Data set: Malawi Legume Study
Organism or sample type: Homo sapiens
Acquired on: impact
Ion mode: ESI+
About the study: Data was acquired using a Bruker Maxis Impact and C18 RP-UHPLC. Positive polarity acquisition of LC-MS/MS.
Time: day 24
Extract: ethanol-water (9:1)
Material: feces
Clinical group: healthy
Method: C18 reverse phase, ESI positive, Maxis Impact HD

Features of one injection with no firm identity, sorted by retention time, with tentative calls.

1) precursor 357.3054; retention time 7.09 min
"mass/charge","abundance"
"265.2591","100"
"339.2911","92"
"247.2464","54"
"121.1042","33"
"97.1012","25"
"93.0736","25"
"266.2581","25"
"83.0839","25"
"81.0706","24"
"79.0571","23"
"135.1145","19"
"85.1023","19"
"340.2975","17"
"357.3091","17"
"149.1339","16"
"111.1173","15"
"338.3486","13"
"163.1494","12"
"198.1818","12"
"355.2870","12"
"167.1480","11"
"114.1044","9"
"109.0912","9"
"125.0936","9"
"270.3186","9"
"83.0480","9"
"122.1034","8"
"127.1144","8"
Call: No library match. No formula scored well. Low-mass fragments fit 111.1173 C8H15+, 97.1012 C7H13+, 85.1023 C6H13+, 81.0706 C6H9+.

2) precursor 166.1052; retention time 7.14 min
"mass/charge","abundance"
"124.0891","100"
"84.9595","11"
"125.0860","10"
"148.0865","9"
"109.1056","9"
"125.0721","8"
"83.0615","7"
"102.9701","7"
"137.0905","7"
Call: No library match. No formula scored well.

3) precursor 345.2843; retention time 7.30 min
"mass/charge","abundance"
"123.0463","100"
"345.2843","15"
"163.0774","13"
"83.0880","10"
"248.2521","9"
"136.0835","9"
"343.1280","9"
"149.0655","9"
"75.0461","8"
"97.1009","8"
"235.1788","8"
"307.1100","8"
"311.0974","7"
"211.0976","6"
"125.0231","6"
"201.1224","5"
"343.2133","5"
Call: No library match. Formula candidates: C20H41O2S+, score 0.09. Low-mass fragments fit 97.1009 C7H13+.

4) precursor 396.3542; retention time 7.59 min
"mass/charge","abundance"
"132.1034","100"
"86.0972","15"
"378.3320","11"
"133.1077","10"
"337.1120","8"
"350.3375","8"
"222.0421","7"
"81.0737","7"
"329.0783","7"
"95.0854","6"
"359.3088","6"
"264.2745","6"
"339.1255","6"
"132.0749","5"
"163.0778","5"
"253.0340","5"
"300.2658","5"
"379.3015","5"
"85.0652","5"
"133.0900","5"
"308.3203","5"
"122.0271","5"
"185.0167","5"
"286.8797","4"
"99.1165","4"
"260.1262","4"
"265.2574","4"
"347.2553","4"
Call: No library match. No formula scored well. Low-mass fragments fit 95.0854 C7H11+, 86.0972 C5H12N+.

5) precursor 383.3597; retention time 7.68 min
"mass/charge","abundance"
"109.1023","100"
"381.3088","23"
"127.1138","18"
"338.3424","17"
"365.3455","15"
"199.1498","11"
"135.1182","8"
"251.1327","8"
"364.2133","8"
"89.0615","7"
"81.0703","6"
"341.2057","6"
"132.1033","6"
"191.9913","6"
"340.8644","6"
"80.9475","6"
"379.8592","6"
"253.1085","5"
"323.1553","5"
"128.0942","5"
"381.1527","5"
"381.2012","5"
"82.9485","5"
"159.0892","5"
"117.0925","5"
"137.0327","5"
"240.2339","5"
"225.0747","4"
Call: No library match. No formula scored well. Low-mass fragments fit 109.1023 C8H13+, 81.0703 C6H9+.

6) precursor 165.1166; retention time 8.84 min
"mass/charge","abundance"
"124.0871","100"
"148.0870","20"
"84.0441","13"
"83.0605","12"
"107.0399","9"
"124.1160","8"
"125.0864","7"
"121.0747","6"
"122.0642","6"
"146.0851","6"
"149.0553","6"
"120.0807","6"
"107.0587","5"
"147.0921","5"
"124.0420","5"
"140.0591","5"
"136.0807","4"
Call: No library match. No formula scored well. Low-mass fragments fit 120.0807 C8H10N+.

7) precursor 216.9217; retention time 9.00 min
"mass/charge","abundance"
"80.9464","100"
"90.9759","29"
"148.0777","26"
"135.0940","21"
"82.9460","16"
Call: Tentative composition C5H4Cl3O3+.

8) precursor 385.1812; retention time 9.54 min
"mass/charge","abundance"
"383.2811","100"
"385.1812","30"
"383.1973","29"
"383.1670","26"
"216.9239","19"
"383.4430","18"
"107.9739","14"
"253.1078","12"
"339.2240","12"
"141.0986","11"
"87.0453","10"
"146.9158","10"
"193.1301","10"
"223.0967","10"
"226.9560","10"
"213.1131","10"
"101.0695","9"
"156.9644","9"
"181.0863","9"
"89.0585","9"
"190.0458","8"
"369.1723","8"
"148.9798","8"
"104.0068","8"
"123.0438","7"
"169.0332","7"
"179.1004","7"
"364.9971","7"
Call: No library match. No formula scored well. Low-mass fragments fit 89.0585 C4H9O2+, 87.0453 C4H7O2+.

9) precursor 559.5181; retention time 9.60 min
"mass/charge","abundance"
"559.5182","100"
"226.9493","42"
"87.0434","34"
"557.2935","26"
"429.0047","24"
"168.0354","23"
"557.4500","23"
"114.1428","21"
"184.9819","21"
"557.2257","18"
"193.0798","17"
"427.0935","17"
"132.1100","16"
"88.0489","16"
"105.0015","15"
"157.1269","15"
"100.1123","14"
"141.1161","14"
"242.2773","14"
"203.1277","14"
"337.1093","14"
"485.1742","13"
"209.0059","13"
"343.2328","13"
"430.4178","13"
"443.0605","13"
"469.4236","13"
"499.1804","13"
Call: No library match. No formula scored well. Low-mass fragments fit 100.1123 C6H14N+, 87.0434 C4H7O2+.

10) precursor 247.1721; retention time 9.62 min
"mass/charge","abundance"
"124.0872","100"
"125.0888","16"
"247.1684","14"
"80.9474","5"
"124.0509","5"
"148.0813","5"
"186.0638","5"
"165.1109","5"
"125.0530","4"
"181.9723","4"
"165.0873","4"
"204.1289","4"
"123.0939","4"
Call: Possibly a dimer of the ion at 124.0872. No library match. Formula candidates: C13H27O2S+, score 0.10.

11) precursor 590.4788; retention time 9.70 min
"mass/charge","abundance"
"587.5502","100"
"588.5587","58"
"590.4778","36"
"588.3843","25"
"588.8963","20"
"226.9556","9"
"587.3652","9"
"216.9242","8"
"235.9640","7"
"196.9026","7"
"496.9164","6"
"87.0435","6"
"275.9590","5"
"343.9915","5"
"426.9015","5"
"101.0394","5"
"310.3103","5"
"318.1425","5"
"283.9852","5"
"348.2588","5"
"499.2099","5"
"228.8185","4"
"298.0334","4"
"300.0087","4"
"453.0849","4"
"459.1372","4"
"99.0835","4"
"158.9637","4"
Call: Tentative composition C36H64NO5+. A better scan would help confirm this. Some main peaks are unassigned, so the spectrum may be mixed.

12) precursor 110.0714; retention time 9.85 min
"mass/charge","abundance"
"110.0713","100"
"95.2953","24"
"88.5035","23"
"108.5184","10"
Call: Tentative composition C5H8N3+. A better scan would help confirm this.

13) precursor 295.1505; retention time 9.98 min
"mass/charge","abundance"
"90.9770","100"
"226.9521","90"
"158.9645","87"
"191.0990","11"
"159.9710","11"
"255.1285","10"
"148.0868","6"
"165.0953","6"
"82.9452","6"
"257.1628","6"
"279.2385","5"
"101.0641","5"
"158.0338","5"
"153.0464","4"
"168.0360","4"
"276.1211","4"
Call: Likely inorganic or metal-containing ion. A better scan would help confirm this.

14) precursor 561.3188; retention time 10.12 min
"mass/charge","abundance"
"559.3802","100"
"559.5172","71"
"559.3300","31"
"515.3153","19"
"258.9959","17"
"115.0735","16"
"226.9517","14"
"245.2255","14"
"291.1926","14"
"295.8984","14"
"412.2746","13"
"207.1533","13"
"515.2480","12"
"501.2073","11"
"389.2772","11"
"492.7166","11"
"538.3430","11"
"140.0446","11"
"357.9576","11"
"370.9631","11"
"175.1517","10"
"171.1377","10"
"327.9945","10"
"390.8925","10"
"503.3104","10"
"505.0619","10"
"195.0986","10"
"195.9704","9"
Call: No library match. No formula scored well. Neutral losses: CH2O2 to 515.3153. Low-mass fragments fit 140.0446 C5H6N3O2+.

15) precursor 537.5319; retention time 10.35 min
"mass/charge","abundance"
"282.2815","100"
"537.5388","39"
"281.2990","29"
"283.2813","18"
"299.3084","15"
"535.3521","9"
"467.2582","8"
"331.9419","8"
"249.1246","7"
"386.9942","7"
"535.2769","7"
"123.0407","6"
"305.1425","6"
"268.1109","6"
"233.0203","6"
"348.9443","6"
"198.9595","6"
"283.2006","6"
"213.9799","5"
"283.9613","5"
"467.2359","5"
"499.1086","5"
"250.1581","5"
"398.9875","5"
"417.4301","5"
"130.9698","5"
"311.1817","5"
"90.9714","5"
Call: Tentative composition C34H69N2O2+. A better scan would help confirm this.
